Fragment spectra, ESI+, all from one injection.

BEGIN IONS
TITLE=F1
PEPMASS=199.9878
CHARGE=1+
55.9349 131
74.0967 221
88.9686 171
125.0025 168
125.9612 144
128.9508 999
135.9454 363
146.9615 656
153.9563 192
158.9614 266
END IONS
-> Reads as inorganic or metal-containing ion. RT = 249 s

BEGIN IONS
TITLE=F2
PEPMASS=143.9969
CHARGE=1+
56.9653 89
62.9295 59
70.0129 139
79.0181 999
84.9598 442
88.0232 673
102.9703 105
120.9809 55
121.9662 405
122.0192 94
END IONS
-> Reads as inorganic or metal-containing ion. This scan alone may not settle the call. RT = 250 s

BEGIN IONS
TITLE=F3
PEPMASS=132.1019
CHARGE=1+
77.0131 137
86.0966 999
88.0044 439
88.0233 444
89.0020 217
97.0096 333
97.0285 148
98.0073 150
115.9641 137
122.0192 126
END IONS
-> C6H14NO2+; most likely C6H13NO2 as [M+H]+. No structure assigned. Much of the strong signal is not assigned to this ion. RT = 252 s

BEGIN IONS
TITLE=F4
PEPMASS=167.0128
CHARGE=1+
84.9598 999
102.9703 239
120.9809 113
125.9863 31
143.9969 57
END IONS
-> Reads as inorganic or metal-containing ion. RT = 252 s

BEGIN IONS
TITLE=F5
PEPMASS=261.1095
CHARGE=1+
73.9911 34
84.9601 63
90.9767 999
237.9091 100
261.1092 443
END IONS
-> Ion formula C13H18NaO4+; adduct and structure open. This ion alone may not settle the call. Much of the strong signal is not assigned to this ion. RT = 253 s

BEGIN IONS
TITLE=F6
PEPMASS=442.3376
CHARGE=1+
57.0340 45 C3H5O+
59.0497 999 C3H7O+
60.0526 33
109.1479 41
117.0910 437 C6H13O2+
175.1328 90 C9H19O3+
232.9285 209
250.9390 77
343.9277 47
END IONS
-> [M+NH4]+ of C21H44O8, probably PPG (7), CC(O)COC(C)COC(C)COC(C)COC(C)COC(C)COC(C)CO. Likely class: Organooxygen compounds. RT = 254 s.
Structure candidates for C21H44O8 [M+NH4]+, most likely first: PPG (7), CC(O)COC(C)COC(C)COC(C)COC(C)COC(C)COC(C)CO 0.83; CC(O)COCC(C)OCC(C)OCC(C)OCC(C)OCC(C)OCC(C)O 0.03; other 0.14

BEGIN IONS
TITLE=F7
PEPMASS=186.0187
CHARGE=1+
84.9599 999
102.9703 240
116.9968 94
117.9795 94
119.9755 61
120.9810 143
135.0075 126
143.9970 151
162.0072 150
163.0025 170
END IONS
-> Likely calcium adduct ion: CaC4H8N3O3+. RT = 255 s

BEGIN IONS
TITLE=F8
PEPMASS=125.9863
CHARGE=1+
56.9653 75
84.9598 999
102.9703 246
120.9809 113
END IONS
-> Likely calcium adduct ion: CaC3H4NO2+. RT = 256 s

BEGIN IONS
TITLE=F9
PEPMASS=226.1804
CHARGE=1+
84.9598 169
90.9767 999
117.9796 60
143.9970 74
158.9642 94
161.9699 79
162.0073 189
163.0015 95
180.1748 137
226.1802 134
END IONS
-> Ion formula C13H24NO2+; adduct and structure open. This scan alone may not settle the call. Much of the strong signal is not assigned to this ion. RT = 257 s

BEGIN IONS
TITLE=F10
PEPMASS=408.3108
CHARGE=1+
80.9482 58
90.9767 142
95.0857 37
213.1643 55 C16H21+
337.2526 42 C24H33O+
355.2634 999 C24H35O2+
356.2675 39
372.2565 31
373.2747 287 C24H37O3+
374.2751 42
END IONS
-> Tentatively 7alpha-hydroxy-3-oxo-5beta-cholan-24-oate, CC(CCC(=O)O)C1CCC2C3C(O)CC4CC(=O)CCC4(C)C3CCC12C or a related isomer (C24H38O4, [M+NH4]+). Likely class: Steroids and steroid derivatives. RT = 259 s.
Structure candidates for C24H38O4 [M+NH4]+, most likely first: 7alpha-hydroxy-3-oxo-5beta-cholan-24-oate, CC(CCC(=O)O)C1CCC2C3C(O)CC4CC(=O)CCC4(C)C3CCC12C 0.18; Apocholic acid, CC(CCC(=O)O)C1CCC2=C3CCC4CC(O)CCC4(C)C3CC(O)C21C 0.18; 3beta,6beta-Dihydroxychol-4-en-24-oic Acid, CC(CCC(=O)O)C1CCC2C3CC(O)C4=CC(O)CCC4(C)C3CCC12C 0.08; other 0.56

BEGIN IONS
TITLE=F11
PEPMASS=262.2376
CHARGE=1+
57.0703 26 C4H9+
58.0656 62 C3H8N+
74.0604 61 C3H8NO+
88.0758 26 C4H10NO+
90.9767 402
118.0862 24 C5H12NO2+
122.0814 71 C4H12NO3+
214.2170 374 C13H28NO+
215.2196 25
262.2377 999 precursor
END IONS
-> Ion formula C14H32NO3+; adduct and structure open. Likely class: Organonitrogen compounds. RT = 261 s.
Structure candidates for C14H32NO3 [M]+, most likely first: CCCCCCCCCC[N+](O)(CCO)CCO (in silico) 0.15; other 0.85

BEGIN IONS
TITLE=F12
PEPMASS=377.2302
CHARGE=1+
159.0419 17 C8H8NaO2+
304.7975 19
359.2204 151 C20H32NaO4+
360.1612 20
377.2304 999 precursor
END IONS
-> C20H34NaO5+; most likely C20H34O5 as [M+Na]+. No structure assigned. RT = 263 s.
Structure candidates for C20H34O5 [M+Na]+, most likely first: dinoprost, CCCCCC(O)C=CC1C(O)CC(O)C1CC=CCCCC(=O)O 0.27; alprostadil, CCCCCC(O)C=CC1C(O)CC(=O)C1CCCCCCC(=O)O 0.06; other 0.67

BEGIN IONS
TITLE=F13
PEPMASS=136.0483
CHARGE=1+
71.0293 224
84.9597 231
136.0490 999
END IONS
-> Best ion formula, uncertain: C4H7N3NaO+. This ion alone may not settle the call. RT = 263 s

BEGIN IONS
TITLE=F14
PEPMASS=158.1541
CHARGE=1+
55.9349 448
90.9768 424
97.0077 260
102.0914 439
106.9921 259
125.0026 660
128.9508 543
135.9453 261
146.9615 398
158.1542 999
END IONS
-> C9H20NO+; most likely C9H19NO as [M+H]+. No structure assigned. Much of the strong signal is not assigned to this ion. RT = 265 s

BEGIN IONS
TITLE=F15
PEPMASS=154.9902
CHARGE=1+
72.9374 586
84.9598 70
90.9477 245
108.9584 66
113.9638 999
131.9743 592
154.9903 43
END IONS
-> Reads as inorganic or metal-containing ion. RT = 272 s

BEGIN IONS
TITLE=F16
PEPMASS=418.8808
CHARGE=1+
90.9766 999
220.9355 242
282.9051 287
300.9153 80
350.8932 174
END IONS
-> Reads as inorganic or metal-containing ion. RT = 274 s

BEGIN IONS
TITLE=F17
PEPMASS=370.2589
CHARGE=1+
117.0698 339 C9H9+
131.0855 427 C10H11+
163.0753 616 C10H11O2+
173.1326 702 C13H17+
187.1482 356 C14H19+
215.1431 358
233.1537 999
271.2056 290 C19H27O+
299.1999 766 C20H27O2+
317.2110 485 C20H29O3+
END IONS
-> Ion formula C20H36NO5+; adduct and structure open. Likely class: Fatty Acyls. RT = 275 s

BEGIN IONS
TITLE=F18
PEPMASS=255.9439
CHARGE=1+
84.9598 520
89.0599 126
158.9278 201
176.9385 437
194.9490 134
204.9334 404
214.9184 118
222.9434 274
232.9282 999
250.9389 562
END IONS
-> Reads as inorganic or metal-containing ion. RT = 277 s

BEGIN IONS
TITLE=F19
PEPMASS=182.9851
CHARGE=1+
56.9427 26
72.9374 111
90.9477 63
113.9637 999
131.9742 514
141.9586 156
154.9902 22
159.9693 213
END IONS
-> Reads as inorganic or metal-containing ion. RT = 278 s

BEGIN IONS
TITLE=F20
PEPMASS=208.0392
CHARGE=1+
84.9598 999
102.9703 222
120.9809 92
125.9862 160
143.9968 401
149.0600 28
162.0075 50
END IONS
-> Likely calcium adduct ion: CaC7H10N3O2+. RT = 279 s

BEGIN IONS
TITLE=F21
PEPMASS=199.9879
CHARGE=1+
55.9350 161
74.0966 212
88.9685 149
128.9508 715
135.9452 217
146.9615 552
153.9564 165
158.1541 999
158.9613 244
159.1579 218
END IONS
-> Likely iron adduct ion: FeC5H8N2O3+. RT = 281 s

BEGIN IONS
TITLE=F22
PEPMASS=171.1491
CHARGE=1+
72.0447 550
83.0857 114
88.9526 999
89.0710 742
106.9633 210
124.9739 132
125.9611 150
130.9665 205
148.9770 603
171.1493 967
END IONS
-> C9H19N2O+; most likely C9H18N2O as [M+H]+. No structure assigned. Much of the strong signal is not assigned to this ion. RT = 282 s

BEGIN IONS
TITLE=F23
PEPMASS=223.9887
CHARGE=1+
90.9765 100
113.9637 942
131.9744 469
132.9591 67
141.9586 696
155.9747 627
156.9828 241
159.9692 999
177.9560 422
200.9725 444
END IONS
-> Reads as inorganic or metal-containing ion. RT = 282 s

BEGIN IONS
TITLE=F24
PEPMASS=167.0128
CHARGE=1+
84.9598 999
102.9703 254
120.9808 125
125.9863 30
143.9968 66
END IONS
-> Reads as inorganic or metal-containing ion. RT = 283 s

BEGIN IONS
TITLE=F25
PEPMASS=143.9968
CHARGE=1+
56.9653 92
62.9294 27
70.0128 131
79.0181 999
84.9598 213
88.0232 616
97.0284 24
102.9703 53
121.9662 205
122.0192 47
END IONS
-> Reads as inorganic or metal-containing ion. This scan alone may not settle the call. RT = 283 s

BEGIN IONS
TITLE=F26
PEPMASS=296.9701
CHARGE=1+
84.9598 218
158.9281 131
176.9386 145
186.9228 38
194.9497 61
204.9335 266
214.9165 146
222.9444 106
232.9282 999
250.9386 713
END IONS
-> Reads as inorganic or metal-containing ion. RT = 283 s

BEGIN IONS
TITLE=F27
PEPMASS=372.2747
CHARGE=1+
71.0859 266 C5H11+
90.9767 758
99.0803 139 C6H11O+
145.1012 264 C11H13+
169.1013 295 C13H13+
185.1328 272 C14H17+
187.1118 355 C13H15O+
205.1226 999
283.2054 326 C20H27O+
301.2160 522 C20H29O2+
END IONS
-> Ion formula C20H38NO5+; adduct and structure open. Likely class: Fatty Acyls. RT = 285 s

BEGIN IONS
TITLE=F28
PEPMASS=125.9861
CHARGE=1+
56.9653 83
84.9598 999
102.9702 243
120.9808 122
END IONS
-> Likely calcium adduct ion: CaC3H4NO2+. RT = 287 s

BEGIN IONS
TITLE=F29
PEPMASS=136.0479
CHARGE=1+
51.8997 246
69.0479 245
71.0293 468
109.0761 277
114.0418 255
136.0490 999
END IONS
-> Ion formula C4H7N3NaO+; adduct and structure open. This ion alone may not settle the call. RT = 294 s

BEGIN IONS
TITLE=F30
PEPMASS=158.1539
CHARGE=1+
55.9349 32
57.0704 103 C4H9+
90.9767 64
102.0914 416 C5H12NO+
116.1069 14
125.0027 28
128.9509 33
135.9455 16
146.9614 24
158.1541 999 precursor
END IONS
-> Ion formula C9H20NO+; adduct and structure open. This scan alone may not settle the call. RT = 295 s

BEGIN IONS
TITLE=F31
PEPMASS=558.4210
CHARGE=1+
57.0340 38
59.0496 999 C3H7O+
74.9298 26
117.0910 349 C6H13O2+
175.1336 139 C9H19O3+
204.9561 34
299.2666 30
END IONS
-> [M+NH4]+ of C27H56O10, probably PPG (9), CC(O)COC(C)COC(C)COC(C)COC(C)COC(C)COC(C)COC(C)COC(C)CO. Likely class: Organooxygen compounds. RT = 296 s.
Structure candidates for C27H56O10 [M+NH4]+, most likely first: PPG (9), CC(O)COC(C)COC(C)COC(C)COC(C)COC(C)COC(C)COC(C)COC(C)CO 0.78; other 0.22

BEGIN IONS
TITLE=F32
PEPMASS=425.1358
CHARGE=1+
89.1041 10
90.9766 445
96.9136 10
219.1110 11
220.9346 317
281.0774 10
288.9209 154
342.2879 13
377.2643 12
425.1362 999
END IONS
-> Ion formula C22H26KO6+; adduct and structure open. This ion alone may not settle the call. RT = 302 s

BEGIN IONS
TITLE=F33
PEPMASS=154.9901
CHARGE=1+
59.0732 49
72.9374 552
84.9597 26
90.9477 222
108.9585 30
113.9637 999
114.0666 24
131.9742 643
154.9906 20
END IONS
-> Reads as inorganic or metal-containing ion. RT = 303 s

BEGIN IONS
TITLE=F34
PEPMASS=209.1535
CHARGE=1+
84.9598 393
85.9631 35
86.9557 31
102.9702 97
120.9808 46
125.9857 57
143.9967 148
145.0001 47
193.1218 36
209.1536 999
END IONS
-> Ion formula C13H21O2+; adduct and structure open. This ion alone may not settle the call. RT = 304 s
